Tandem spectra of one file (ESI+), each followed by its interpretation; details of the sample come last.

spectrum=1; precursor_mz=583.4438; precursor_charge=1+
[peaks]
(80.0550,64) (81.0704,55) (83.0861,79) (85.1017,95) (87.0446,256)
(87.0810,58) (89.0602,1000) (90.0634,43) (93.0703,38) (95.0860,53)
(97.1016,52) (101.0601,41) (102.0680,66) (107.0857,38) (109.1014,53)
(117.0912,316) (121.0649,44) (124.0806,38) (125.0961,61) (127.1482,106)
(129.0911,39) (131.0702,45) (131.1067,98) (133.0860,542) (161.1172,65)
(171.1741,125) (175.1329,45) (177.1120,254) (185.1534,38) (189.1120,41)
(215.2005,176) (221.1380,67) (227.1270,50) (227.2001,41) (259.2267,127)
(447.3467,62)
Low-mass fragments fit 127.1482 C9H19+, 109.1014 C8H13+, 97.1016 C7H13+, 95.0860 C7H11+, 89.0602 C4H9O2+, 87.0810 C5H11O+, 87.0446 C4H7O2+, 85.1017 C6H13+, 83.0861 C6H11+, 81.0704 C6H9+. Often a marker: 89.0602 (polyethylene glycol unit); isomers are possible. Formula candidates: C30H63O10+ (score 0.13, explains 93%). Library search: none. tR 5.3 min.

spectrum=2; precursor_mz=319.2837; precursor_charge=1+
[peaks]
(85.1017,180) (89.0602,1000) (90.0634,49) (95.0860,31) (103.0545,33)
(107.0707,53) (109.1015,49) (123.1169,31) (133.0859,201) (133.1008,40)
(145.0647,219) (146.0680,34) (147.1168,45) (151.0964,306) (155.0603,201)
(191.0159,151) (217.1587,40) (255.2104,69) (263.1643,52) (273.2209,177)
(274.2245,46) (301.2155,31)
[M+H]+ of C18H38O4; probably Triethylene Glycol Monododecyl Ether, CCCCCCCCCCCCOCCOCCOCCO or a near isomer. Estimated probability 0.74. tR 5.3 min.
Peaks: 151.0964: C6H15O4+; 147.1168: C11H15+; 109.1015: C8H13+; 107.0707: C4H11O3+; 85.1017: C6H13+
Ranked candidates for C18H38O4 [M+H]+: Triethylene Glycol Monododecyl Ether, CCCCCCCCCCCCOCCOCCOCCO, p=0.74; something else, p=0.26

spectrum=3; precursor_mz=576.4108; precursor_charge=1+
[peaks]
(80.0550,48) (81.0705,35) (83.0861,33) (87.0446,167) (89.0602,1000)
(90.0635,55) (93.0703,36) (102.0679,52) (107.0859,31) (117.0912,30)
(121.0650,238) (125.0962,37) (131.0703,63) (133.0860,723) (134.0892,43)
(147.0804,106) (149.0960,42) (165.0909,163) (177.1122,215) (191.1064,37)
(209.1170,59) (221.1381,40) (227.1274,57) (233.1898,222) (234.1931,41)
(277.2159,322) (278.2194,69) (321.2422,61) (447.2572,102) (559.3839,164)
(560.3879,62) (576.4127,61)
[M+NH4]+ of C30H54O9; best candidate, uncertain: Anapoe-X-114, CC(C)(C)CC(C)(C)c1ccc(OCCOCCOCCOCCOCCOCCOCCOCCO)cc1. Estimated probability 0.51. tR 5.3 min.
Peaks: 576.4127: C30H58NO9+ (precursor); 559.3839: C30H55O9+ (loss of NH3); 447.2572: C22H39O9+; 277.2159: C18H29O2+; 233.1898: C16H25O+; 227.1274: C12H19O4+; 221.1381: C10H21O5+; 209.1170: C12H17O3+; 165.0909: C10H13O2+; 149.0960: C10H13O+; 147.0804: C10H11O+; 131.0703: C6H11O3+; 121.0650: C8H9O+; 89.0602: C4H9O2+; 87.0446: C4H7O2+
Ranked candidates for C30H54O9 [M+NH4]+: Anapoe-X-114, CC(C)(C)CC(C)(C)c1ccc(OCCOCCOCCOCCOCCOCCOCCOCCO)cc1, p=0.51; CCCCCCCCc1ccc(OCCOCCOCCOCCOCCOCCOCCOCCO)cc1, p=0.11; something else, p=0.38

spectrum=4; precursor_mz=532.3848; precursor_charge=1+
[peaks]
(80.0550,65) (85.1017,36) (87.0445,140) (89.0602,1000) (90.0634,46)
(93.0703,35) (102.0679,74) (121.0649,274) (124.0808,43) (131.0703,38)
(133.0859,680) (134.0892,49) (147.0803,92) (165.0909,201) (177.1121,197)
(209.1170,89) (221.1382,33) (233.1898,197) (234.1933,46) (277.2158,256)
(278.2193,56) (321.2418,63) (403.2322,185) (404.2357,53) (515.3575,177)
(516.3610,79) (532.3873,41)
[M+NH4]+ of C28H50O8, probably CC(C)(C)CC(C)(C)c1ccc(OCCOCCOCCOCCOCCOCCOCCO)cc1. Estimated probability 0.74. tR 5.3 min.
Peaks: 532.3873: C28H54NO8+ (precursor); 515.3575: C28H51O8+ (loss of NH3); 403.2322: C20H35O8+ (*c1ccc(OCCOCCOCCOCCOCCOCCOCCO)cc1); 277.2158: C18H29O2+ (*CCOCCOc1ccc(C(C)(C)CC(C)(C)C)cc1); 233.1898: C16H25O+ (*CCOc1ccc(C(C)(C)CC(C)(C)C)cc1); 209.1170: C12H17O3+; 165.0909: C10H13O2+; 147.0803: C10H11O+; 121.0649: C8H9O+; 87.0445: C4H7O2+
Ranked candidates for C28H50O8 [M+NH4]+: CC(C)(C)CC(C)(C)c1ccc(OCCOCCOCCOCCOCCOCCOCCO)cc1, p=0.74; something else, p=0.26

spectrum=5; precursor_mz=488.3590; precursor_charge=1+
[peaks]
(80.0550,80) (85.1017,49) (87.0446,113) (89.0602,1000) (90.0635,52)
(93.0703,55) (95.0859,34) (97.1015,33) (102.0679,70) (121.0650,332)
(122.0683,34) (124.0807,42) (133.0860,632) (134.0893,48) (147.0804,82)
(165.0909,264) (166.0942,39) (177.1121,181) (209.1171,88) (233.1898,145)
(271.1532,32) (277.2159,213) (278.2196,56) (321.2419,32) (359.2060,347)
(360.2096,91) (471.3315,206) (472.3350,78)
[M+NH4]+ of C26H46O7, probably CC(C)(C)CC(C)(C)c1ccc(OCCOCCOCCOCCOCCOCCO)cc1. Estimated probability 0.76. tR 5.3 min.
Peaks: 471.3315: C26H47O7+ (loss of NH3); 359.2060: C18H31O7+ (*c1ccc(OCCOCCOCCOCCOCCOCCO)cc1); 233.1898: C16H25O+ (*CCOc1ccc(C(C)(C)CC(C)(C)C)cc1); 209.1171: C12H17O3+; 165.0909: C10H13O2+; 147.0804: C10H11O+; 121.0650: C8H9O+; 93.0703: C7H9+; 87.0446: C4H7O2+; 85.1017: C6H13+
Ranked candidates for C26H46O7 [M+NH4]+: CC(C)(C)CC(C)(C)c1ccc(OCCOCCOCCOCCOCCOCCO)cc1, p=0.76; something else, p=0.24

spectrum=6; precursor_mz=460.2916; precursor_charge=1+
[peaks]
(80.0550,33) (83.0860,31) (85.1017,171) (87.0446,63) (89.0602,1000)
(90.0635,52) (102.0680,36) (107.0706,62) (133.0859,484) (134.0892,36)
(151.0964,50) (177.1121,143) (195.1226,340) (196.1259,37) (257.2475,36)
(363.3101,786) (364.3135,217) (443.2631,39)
[M+NH4]+ of C20H42O8S; probably CCCCCCCCCCCCOCCOCCOCCOCCOS(=O)(=O)O or a near isomer. Estimated probability 0.74. tR 5.3 min.
Peaks: 363.3101: C20H43O5+ (loss of H3NO3S); 195.1226: C8H19O5+; 151.0964: C6H15O4+; 107.0706: C4H11O3+; 89.0602: C4H9O2+; 87.0446: C4H7O2+; 85.1017: C6H13+
Ranked candidates for C20H42O8S [M+NH4]+: CCCCCCCCCCCCOCCOCCOCCOCCOS(=O)(=O)O, p=0.74; something else, p=0.26

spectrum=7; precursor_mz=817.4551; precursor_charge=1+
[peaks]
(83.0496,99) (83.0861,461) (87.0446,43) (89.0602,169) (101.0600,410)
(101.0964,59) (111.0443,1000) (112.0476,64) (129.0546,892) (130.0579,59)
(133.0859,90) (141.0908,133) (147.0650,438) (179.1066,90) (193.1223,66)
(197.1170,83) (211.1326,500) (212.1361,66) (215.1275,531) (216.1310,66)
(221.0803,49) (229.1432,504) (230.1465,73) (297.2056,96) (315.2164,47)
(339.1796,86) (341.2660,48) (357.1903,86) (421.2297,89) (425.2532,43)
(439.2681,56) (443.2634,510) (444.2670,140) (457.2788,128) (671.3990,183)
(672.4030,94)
Losses from the precursor: C6H10O4 to 671.3990. Low-mass fragments fit 111.0443 C6H7O2+, 101.0964 C6H13O+, 101.0600 C5H9O2+, 89.0602 C4H9O2+, 83.0861 C6H11+, 83.0496 C5H7O+. Often a marker: 89.0602 (polyethylene glycol unit); isomers are possible. No formula scored well. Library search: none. tR 5.3 min.

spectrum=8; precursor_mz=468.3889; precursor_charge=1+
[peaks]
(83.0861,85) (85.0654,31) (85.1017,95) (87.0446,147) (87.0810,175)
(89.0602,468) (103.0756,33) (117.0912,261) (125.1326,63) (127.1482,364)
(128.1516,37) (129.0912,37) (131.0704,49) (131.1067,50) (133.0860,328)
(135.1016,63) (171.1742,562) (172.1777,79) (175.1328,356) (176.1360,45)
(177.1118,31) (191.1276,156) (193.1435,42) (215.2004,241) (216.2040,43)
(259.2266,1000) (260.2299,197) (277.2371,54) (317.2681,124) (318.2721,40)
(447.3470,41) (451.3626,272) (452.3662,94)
C24H54NO7+; most likely C24H50O7 as [M+NH4]+. No structure assigned. Estimated probability 0.97. tR 5.3 min.
Peaks: 451.3626: C24H51O7+ (loss of NH3); 277.2371: C15H33O4+; 215.2004: C13H27O2+; 193.1435: C9H21O4+; 191.1276: C9H19O4+; 175.1328: C9H19O3+; 171.1742: C11H23O+; 135.1016: C6H15O3+; 131.1067: C7H15O2+; 131.0704: C6H11O3+; 127.1482: C9H19+; 125.1326: C9H17+; 117.0912: C6H13O2+; 87.0810: C5H11O+; 87.0446: C4H7O2+; 85.1017: C6H13+; 83.0861: C6H11+

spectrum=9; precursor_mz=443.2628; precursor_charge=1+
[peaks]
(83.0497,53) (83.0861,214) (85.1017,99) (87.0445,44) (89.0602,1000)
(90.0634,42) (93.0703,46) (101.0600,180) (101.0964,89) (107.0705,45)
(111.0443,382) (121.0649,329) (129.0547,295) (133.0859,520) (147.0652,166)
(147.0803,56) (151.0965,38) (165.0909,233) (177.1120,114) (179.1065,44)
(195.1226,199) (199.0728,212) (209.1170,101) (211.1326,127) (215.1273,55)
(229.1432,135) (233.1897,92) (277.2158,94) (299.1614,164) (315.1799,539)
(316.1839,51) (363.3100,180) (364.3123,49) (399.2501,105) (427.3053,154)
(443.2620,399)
C23H39O8+; most likely C23H38O8 as [M+H]+. No structure assigned. This scan alone may not settle the call. Estimated probability 0.78. tR 5.3 min.
Peaks: 443.2620: C23H39O8+ (precursor); 315.1799: C16H27O6+; 277.2158: C18H29O2+; 233.1897: C16H25O+; 229.1432: C12H21O4+; 215.1273: C11H19O4+; 211.1326: C12H19O3+; 209.1170: C12H17O3+; 195.1226: C8H19O5+; 179.1065: C11H15O2+; 165.0909: C10H13O2+; 147.0803: C10H11O+; 147.0652: C6H11O4+; 129.0547: C6H9O3+; 121.0649: C8H9O+; 111.0443: C6H7O2+; 107.0705: C4H11O3+; 101.0964: C6H13O+; 101.0600: C5H9O2+; 93.0703: C7H9+; 89.0602: C4H9O2+; 87.0445: C4H7O2+; 85.1017: C6H13+; 83.0861: C6H11+; 83.0497: C5H7O+
Ranked candidates for C23H38O8 [M+H]+: CC1(C)COC(=O)CCCCC(=O)OCCCCCCOC(=O)CCCCC(=O)OC1, p=0.13; CC1(C)CCOC(=O)CCCCC(=O)OCC(C)(C)COC(=O)CCCCC(=O)OC1 (in silico), p=0.09; something else, p=0.78

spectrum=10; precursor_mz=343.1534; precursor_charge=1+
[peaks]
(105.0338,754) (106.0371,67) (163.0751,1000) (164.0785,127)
[M+H]+ of C20H22O5; best candidate, uncertain: Di(propylene glycol) dibenzoate, CC(COCC(C)OC(=O)c1ccccc1)OC(=O)c1ccccc1. Estimated probability 0.61. tR 5.3 min.
Peaks: 163.0751: C10H11O2+; 105.0338: C7H5O+
Ranked candidates for C20H22O5 [M+H]+: Di(propylene glycol) dibenzoate, CC(COCC(C)OC(=O)c1ccccc1)OC(=O)c1ccccc1, p=0.61; 2-(2-benzoyloxypropoxy)propyl benzoate, CC(COC(=O)c1ccccc1)OCC(C)OC(=O)c1ccccc1, p=0.11; 3-(3-benzoyloxypropoxy)propyl benzoate, O=C(OCCCOCCCOC(=O)c1ccccc1)c1ccccc1, p=0.10; 2-(1-benzoyloxypropan-2-yloxy)propyl benzoate, CC(COC(=O)c1ccccc1)OC(C)COC(=O)c1ccccc1, p=0.09; something else, p=0.09

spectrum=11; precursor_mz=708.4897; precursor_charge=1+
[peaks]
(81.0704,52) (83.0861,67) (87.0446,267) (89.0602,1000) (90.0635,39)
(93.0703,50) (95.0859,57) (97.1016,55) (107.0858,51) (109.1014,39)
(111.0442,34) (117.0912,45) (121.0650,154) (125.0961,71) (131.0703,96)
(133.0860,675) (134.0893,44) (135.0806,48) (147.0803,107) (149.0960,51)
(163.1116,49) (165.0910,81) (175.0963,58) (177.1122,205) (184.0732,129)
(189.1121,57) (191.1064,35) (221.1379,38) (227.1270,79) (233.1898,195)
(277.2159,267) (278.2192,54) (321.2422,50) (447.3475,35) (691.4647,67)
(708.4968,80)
[M+NH4]+ of C36H66O12; best candidate, uncertain: Octoxynol-11, CC(C)(C)CC(C)(C)c1ccc(OCCOCCOCCOCCOCCOCCOCCOCCOCCOCCOCCO)cc1. Estimated probability 0.56. tR 5.3 min.
Peaks: 708.4968: C36H70NO12+ (precursor); 691.4647: C36H67O12+ (loss of NH3); 321.2422: C20H33O3+; 277.2159: C18H29O2+; 233.1898: C16H25O+; 227.1270: C12H19O4+; 189.1121: C9H17O4+; 184.0732: C9H12O4+•; 175.0963: C8H15O4+; 165.0910: C10H13O2+; 163.1116: C11H15O+; 149.0960: C10H13O+; 147.0803: C10H11O+; 135.0806: C9H11O+; 131.0703: C6H11O3+; 125.0961: C8H13O+; 121.0650: C8H9O+; 117.0912: C6H13O2+; 107.0858: C8H11+; 97.1016: C7H13+; 95.0859: C7H11+; 93.0703: C7H9+; 89.0602: C4H9O2+; 87.0446: C4H7O2+; 83.0861: C6H11+; 81.0704: C6H9+
Ranked candidates for C36H66O12 [M+NH4]+: Octoxynol-11, CC(C)(C)CC(C)(C)c1ccc(OCCOCCOCCOCCOCCOCCOCCOCCOCCOCCOCCO)cc1, p=0.56; CCCCCCCCc1ccc(OCCOCCOCCOCCOCCOCCOCCOCCOCCOCCOCCO)cc1, p=0.08; something else, p=0.36

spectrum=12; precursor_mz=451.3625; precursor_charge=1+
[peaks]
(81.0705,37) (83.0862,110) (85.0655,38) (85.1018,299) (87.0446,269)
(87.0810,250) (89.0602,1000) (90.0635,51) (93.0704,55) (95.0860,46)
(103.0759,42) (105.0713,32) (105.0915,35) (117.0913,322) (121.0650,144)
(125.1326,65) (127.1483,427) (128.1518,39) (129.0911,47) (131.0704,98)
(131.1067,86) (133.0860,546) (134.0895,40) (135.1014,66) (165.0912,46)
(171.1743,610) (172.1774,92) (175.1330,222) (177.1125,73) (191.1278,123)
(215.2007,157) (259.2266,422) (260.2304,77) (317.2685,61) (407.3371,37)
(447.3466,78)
C24H51O7+; most likely C24H50O7 as [M+H]+. No structure assigned. Estimated probability 0.77. tR 5.3 min.
Peaks: 317.2685: C18H37O4+; 259.2266: C15H31O3+; 215.2007: C13H27O2+; 191.1278: C9H19O4+; 175.1330: C9H19O3+; 171.1743: C11H23O+; 165.0912: C10H13O2+; 135.1014: C6H15O3+; 131.1067: C7H15O2+; 131.0704: C6H11O3+; 129.0911: C7H13O2+; 127.1483: C9H19+; 125.1326: C9H17+; 121.0650: C8H9O+; 117.0913: C6H13O2+; 103.0759: C5H11O2+; 95.0860: C7H11+; 93.0704: C7H9+; 87.0810: C5H11O+; 87.0446: C4H7O2+; 85.1018: C6H13+; 83.0862: C6H11+

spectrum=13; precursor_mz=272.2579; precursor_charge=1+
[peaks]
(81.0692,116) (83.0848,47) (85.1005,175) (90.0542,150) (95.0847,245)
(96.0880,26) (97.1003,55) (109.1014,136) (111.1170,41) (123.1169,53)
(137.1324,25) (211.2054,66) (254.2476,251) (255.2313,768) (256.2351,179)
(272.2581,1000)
Tentatively Myristoyl Ethanolamide, CCCCCCCCCCCCCC(=O)NCCO or a related isomer (C16H33NO2, [M+H]+). Estimated probability 0.63. tR 5.3 min.
Peaks: 272.2581: C16H34NO2+ (precursor); 255.2313: C16H31O2+ (loss of NH3); 254.2476: C16H32NO+ (loss of H2O); 211.2054: C14H27O+ (loss of C2H7NO); 123.1169: C9H15+; 111.1170: C8H15+; 109.1014: C8H13+; 90.0542: C3H8NO2+; 85.1005: C6H13+; 83.0848: C6H11+; 81.0692: C6H9+
Ranked candidates for C16H33NO2 [M+H]+: Myristoyl Ethanolamide, CCCCCCCCCCCCCC(=O)NCCO, p=0.63; N-(3-hydroxypropyl)tridecanamide, CCCCCCCCCCCCC(=O)NCCCO, p=0.08; something else, p=0.29

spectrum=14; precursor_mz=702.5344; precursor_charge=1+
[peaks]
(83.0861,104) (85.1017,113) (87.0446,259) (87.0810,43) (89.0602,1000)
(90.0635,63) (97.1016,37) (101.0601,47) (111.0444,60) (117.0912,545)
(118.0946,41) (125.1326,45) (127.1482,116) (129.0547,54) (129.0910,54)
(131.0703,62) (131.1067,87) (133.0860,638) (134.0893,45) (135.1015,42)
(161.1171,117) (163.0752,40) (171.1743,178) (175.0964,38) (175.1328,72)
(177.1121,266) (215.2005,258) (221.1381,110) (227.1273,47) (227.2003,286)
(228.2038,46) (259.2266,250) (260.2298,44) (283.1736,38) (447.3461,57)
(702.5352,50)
Tentatively CCCCCCCCCCCCCOCCOCCOCCOCCOCCOCCOCCOCCOCCOCCOCCO or a related isomer (C35H72O12, [M+NH4]+). Estimated probability 0.52. tR 5.3 min.
Peaks: 702.5352: C35H76NO12+ (precursor); 259.2266: C15H31O3+; 227.2003: C14H27O2+; 227.1273: C12H19O4+; 221.1381: C10H21O5+; 215.2005: C13H27O2+; 175.1328: C9H19O3+; 171.1743: C11H23O+; 163.0752: C10H11O2+; 161.1171: C8H17O3+; 135.1015: C6H15O3+; 131.1067: C7H15O2+; 131.0703: C6H11O3+; 129.0910: C7H13O2+; 129.0547: C6H9O3+; 127.1482: C9H19+; 125.1326: C9H17+; 117.0912: C6H13O2+; 111.0444: C6H7O2+; 101.0601: C5H9O2+; 89.0602: C4H9O2+; 87.0810: C5H11O+; 87.0446: C4H7O2+; 85.1017: C6H13+; 83.0861: C6H11+
Ranked candidates for C35H72O12 [M+NH4]+: CCCCCCCCCOCCOCCOCCOCCOCCOCCOCCOCCOCCOCCOCCOCCCC (in silico), p=0.07; CCCCCCCCCCCCCOCCOCCOCCOCCOCCOCCOCCOCCOCCOCCOCCO, p=0.04; something else, p=0.89

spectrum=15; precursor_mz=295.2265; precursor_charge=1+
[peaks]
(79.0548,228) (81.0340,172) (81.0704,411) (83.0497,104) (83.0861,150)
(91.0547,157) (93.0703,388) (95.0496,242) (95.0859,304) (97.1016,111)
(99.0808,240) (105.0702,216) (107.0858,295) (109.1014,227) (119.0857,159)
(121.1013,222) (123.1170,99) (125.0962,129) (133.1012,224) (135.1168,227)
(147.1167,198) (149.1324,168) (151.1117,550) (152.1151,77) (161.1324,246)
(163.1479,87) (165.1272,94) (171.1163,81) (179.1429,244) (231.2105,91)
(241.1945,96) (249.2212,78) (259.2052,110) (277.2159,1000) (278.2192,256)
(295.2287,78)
A weak lead: FA 18:3;O, C18H30O3, [M+H]+. Estimated probability 0.55. tR 5.3 min.
Peaks: 295.2287: C18H31O3+ (precursor); 277.2159: C18H29O2+ (loss of H2O); 259.2052: C18H27O+ (loss of 2 H2O); 249.2212: C17H29O+ (loss of CH2O2); 241.1945: C18H25+ (loss of 3 H2O); 231.2105: C17H27+ (loss of CH2O2 + H2O); 179.1429: C12H19O+; 165.1272: C11H17O+; 163.1479: C12H19+; 161.1324: C12H17+; 151.1117: C10H15O+; 149.1324: C11H17+; 147.1167: C11H15+; 135.1168: C10H15+; 125.0962: C8H13O+; 123.1170: C9H15+; 121.1013: C9H13+; 119.0857: C9H11+; 109.1014: C8H13+; 107.0858: C8H11+; 105.0702: C8H9+; 99.0808: C6H11O+; 97.1016: C7H13+; 95.0859: C7H11+; 95.0496: C6H7O+; 93.0703: C7H9+; 91.0547: C7H7+; 83.0861: C6H11+; 83.0497: C5H7O+; 81.0704: C6H9+; 81.0340: C5H5O+; 79.0548: C6H7+

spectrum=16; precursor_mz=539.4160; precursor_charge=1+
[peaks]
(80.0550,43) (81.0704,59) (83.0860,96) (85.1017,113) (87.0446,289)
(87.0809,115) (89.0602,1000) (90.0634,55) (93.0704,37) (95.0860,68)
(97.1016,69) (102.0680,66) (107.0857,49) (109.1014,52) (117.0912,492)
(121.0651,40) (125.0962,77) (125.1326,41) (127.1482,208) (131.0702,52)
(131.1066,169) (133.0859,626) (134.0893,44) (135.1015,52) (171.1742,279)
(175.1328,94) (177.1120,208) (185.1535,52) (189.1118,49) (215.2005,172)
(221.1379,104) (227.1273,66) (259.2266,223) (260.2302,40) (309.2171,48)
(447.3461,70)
[M+H]+ of C28H58O9; probably Octaethylene glycol monododecyl ether, CCCCCCCCCCCCOCCOCCOCCOCCOCCOCCOCCOCCO or a near isomer. This scan alone may not settle the call. Estimated probability 0.73. tR 5.3 min.
Peaks: 259.2266: C15H31O3+; 227.1273: C12H19O4+; 221.1379: C10H21O5+; 215.2005: C13H27O2+; 189.1118: C9H17O4+; 185.1535: C11H21O2+; 175.1328: C9H19O3+; 171.1742: C11H23O+; 135.1015: C6H15O3+; 131.1066: C7H15O2+; 131.0702: C6H11O3+; 127.1482: C9H19+; 125.1326: C9H17+; 125.0962: C8H13O+; 121.0651: C8H9O+; 117.0912: C6H13O2+; 109.1014: C8H13+; 107.0857: C8H11+; 97.1016: C7H13+; 95.0860: C7H11+; 89.0602: C4H9O2+; 87.0809: C5H11O+; 87.0446: C4H7O2+; 85.1017: C6H13+; 83.0860: C6H11+; 81.0704: C6H9+
Ranked candidates for C28H58O9 [M+H]+: Octaethylene glycol monododecyl ether, CCCCCCCCCCCCOCCOCCOCCOCCOCCOCCOCCOCCO, p=0.73; something else, p=0.27

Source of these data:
Source given for the study: environmental samples
MS platform: Q Exactive
Study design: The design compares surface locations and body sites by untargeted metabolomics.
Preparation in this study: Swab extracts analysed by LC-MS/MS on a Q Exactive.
Material: car surface swab
Study: MS Human habitat Group 3
Accession: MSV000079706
